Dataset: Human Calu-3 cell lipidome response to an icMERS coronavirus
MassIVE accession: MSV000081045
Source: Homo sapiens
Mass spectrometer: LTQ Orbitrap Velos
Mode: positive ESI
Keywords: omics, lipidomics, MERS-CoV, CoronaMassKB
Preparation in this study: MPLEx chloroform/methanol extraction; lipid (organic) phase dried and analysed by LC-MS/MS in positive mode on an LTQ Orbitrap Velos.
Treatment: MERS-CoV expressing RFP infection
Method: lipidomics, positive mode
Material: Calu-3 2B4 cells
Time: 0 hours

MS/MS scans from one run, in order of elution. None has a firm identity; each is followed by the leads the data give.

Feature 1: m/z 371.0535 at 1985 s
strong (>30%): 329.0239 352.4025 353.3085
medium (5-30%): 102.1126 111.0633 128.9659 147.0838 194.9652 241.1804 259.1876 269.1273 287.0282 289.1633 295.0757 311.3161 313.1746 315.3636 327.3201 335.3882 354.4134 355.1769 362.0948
Reads as metal adduct ion. This scan alone may not settle the call. Confidence 0.73.

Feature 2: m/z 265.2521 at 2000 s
strong (>30%): 265.2524 [C18H33O+ precursor]
medium (5-30%): 97.1010 [C7H13+] 109.1010 [C8H13+] 222.9768 223.9784 247.2424 [C18H31+ (loss of H2O)]
weak (<5%): 95.0853 [C7H11+] 97.0644 [C6H9O+] 111.0808 [C7H11O+] 111.1166 [C8H15+] 121.1010 [C9H13+] 123.1168 [C9H15+] 135.1171 [C10H15+] 137.1326 [C10H17+] 149.1325 [C11H17+] 151.1489 [C11H19+] 163.1486 [C12H19+] 165.1641 [C12H21+] 177.1637 [C13H21+ (loss of C5H12O)] 206.1401 206.9772 207.1244
Ion formula C18H33O+; adduct and structure open. Confidence 1.00.

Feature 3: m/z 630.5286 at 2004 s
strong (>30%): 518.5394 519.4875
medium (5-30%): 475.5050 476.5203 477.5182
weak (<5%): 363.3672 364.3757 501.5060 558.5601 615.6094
Reads as inorganic or metal-containing ion. Confidence 0.65.

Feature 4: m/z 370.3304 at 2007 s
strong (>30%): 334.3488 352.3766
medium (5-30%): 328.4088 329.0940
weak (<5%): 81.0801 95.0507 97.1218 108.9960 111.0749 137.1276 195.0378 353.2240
Ion formula C22H44NO3+; adduct and structure open. This scan alone may not settle the call. Some main peaks are unassigned, so the spectrum may be mixed.

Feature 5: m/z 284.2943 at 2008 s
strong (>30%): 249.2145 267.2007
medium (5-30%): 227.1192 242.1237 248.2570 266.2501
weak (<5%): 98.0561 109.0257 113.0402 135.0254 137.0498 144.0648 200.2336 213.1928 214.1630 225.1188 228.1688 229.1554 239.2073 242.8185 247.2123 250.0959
Best ion formula, uncertain: C18H38NO+. Some main peaks are unassigned, so the spectrum may be mixed.

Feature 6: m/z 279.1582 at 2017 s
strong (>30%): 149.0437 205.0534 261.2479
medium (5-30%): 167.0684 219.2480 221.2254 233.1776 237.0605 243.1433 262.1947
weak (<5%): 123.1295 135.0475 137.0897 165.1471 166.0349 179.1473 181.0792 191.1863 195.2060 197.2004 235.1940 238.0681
Ion formula C16H23O4+; adduct and structure open. This scan alone may not settle the call. Some main peaks are unassigned, so the spectrum may be mixed.

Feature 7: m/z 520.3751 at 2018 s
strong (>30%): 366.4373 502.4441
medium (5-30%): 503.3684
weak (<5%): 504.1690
Ion formula C27H55NO6P+; adduct and structure open. This scan alone may not settle the call. Some main peaks are unassigned, so the spectrum may be mixed.

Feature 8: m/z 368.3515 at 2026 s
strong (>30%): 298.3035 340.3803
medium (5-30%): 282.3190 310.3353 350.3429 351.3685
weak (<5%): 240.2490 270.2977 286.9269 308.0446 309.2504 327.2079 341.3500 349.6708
Ion formula C23H46NO2+; adduct and structure open. This scan alone may not settle the call. Some main peaks are unassigned, so the spectrum may be mixed.

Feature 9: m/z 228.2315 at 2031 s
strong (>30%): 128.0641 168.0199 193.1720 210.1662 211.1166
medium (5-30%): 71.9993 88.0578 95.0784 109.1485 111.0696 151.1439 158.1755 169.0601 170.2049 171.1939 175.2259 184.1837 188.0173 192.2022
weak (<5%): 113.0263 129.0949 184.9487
Best ion formula, uncertain: C14H30NO+. This scan alone may not settle the call. Some main peaks are unassigned, so the spectrum may be mixed.

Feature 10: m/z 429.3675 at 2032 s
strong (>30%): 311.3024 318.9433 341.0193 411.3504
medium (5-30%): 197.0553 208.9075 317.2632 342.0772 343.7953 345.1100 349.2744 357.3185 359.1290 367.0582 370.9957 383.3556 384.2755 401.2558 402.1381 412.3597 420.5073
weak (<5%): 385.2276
Reads as siloxane background ion. This scan alone may not settle the call. Confidence 0.93.

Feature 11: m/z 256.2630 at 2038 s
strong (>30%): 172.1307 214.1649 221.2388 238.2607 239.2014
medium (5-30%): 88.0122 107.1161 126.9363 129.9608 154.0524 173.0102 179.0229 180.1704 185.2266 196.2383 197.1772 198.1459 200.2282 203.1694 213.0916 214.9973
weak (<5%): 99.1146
Best ion formula, uncertain: C16H34NO+. Some main peaks are unassigned, so the spectrum may be mixed.

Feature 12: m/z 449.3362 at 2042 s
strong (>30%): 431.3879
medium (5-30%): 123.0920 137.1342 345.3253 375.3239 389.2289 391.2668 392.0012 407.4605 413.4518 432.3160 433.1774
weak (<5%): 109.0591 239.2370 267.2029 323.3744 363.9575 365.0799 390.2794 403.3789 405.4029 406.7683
Best ion formula, uncertain: C26H45N2O4+. This scan alone may not settle the call. Some main peaks are unassigned, so the spectrum may be mixed.

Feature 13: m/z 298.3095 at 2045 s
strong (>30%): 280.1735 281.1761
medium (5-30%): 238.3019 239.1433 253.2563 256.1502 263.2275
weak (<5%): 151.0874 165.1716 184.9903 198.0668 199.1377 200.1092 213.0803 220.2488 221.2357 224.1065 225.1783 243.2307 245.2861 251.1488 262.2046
Best ion formula, uncertain: C19H40NO+. Some main peaks are unassigned, so the spectrum may be mixed.

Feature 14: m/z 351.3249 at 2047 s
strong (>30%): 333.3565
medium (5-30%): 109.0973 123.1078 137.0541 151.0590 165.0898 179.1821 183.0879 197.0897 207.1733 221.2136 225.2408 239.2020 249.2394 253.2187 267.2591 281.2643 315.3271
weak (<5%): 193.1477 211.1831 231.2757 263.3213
Ion formula C23H43O2+; adduct and structure open. This scan alone may not settle the call. Some main peaks are unassigned, so the spectrum may be mixed.

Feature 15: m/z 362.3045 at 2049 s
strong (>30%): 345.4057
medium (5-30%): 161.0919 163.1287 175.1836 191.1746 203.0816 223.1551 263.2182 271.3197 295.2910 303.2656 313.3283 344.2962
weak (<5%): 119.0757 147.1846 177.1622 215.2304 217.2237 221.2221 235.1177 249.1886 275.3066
Best ion formula, uncertain: C23H40NO2+. Some main peaks are unassigned, so the spectrum may be mixed.

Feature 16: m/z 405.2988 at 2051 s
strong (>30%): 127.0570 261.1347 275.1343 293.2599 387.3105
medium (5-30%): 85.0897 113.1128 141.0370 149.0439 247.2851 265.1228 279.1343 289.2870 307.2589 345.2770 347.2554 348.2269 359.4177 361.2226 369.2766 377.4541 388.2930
Best ion formula, uncertain: C25H41O4+. This scan alone may not settle the call. Some main peaks are unassigned, so the spectrum may be mixed.

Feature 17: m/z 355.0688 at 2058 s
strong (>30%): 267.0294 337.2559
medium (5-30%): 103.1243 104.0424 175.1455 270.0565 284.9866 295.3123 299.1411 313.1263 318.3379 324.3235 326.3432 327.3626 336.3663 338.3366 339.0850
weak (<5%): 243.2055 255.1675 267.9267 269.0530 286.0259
Reads as siloxane background ion. This scan alone may not settle the call. Confidence 0.93.

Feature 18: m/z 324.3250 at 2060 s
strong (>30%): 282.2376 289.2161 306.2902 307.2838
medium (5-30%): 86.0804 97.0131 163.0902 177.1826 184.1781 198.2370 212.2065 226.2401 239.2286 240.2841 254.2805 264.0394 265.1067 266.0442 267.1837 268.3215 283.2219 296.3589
Ion formula C21H42NO+; adduct and structure open. This scan alone may not settle the call. Some main peaks are unassigned, so the spectrum may be mixed.

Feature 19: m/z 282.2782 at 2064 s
strong (>30%): 247.2423 [C18H31+ (loss of H2O + NH3)] 265.2528 [C18H33O+ (loss of NH3)] 282.2793 [C18H36NO+ precursor]
medium (5-30%): 95.0854 [C7H11+] 97.1010 [C7H13+] 109.1011 [C8H13+] 111.1168 [C8H15+] 114.0913 [C6H12NO+] 121.1012 [C9H13+] 128.1070 [C7H14NO+] 135.1169 [C10H15+] 142.1228 [C8H16NO+] 149.1327 [C11H17+] 163.1483
weak (<5%): 100.0755 [C5H10NO+] 111.0804 [C7H11O+] 123.1168 [C9H15+] 125.0961 [C8H13O+] 139.1119 [C9H15O+] 156.1385 [C9H18NO+] 170.1541 [C10H20NO+] 177.1639
A weak lead: FA 18:1 amide, C18H35NO, [M+H]+. Confidence 0.61.

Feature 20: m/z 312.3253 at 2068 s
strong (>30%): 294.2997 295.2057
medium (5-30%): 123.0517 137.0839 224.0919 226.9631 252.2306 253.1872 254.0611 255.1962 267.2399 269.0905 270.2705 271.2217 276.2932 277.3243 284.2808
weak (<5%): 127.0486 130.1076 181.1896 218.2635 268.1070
Best ion formula, uncertain: C20H42NO+. This scan alone may not settle the call.

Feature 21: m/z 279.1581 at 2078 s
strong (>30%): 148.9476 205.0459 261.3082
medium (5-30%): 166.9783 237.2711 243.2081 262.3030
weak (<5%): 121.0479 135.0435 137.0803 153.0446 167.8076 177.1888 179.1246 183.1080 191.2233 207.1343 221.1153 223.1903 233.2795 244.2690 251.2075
Ion formula C16H23O4+; adduct and structure open. This scan alone may not settle the call. Some main peaks are unassigned, so the spectrum may be mixed.

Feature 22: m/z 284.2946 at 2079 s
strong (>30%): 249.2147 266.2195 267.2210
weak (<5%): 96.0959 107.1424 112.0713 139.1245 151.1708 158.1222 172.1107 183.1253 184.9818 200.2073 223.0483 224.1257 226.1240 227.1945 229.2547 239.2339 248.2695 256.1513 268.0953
Best ion formula, uncertain: C18H38NO+. This scan alone may not settle the call. Some main peaks are unassigned, so the spectrum may be mixed.
